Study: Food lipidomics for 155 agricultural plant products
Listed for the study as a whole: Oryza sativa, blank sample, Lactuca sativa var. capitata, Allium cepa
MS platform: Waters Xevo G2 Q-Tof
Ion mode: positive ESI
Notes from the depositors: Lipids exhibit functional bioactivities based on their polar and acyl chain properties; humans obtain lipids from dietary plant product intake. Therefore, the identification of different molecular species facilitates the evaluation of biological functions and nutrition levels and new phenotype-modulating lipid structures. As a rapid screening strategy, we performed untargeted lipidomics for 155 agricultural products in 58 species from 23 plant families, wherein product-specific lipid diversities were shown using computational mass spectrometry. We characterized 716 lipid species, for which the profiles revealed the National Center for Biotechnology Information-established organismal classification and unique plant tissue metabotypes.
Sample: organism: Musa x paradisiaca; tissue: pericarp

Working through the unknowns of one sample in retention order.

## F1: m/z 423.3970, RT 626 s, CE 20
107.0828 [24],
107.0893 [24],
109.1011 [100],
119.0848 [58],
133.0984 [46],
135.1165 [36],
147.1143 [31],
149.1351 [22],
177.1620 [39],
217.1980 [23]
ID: Tentative composition C31H51+. A better scan would help confirm this. Some main peaks are unassigned, so the spectrum may be mixed.

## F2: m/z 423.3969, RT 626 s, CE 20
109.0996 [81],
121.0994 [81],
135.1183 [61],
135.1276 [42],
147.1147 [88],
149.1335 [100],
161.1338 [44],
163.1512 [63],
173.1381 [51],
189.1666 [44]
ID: Tentative composition C31H51+. Some main peaks are unassigned, so the spectrum may be mixed.

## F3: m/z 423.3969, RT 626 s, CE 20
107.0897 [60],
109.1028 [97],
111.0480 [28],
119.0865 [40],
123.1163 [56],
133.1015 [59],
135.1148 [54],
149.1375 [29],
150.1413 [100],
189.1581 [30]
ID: Tentative composition C31H51+. A better scan would help confirm this. Some main peaks are unassigned, so the spectrum may be mixed.

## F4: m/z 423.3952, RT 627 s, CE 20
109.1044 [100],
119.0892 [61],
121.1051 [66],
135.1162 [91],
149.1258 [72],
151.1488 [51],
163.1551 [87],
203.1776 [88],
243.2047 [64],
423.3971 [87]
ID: Tentative composition C31H51+. A better scan would help confirm this. Some main peaks are unassigned, so the spectrum may be mixed.

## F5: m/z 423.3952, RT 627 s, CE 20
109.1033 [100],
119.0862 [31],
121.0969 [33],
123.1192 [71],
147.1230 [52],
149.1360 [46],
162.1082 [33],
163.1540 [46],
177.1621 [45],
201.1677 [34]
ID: Tentative composition C31H51+. A better scan would help confirm this. Some main peaks are unassigned, so the spectrum may be mixed.
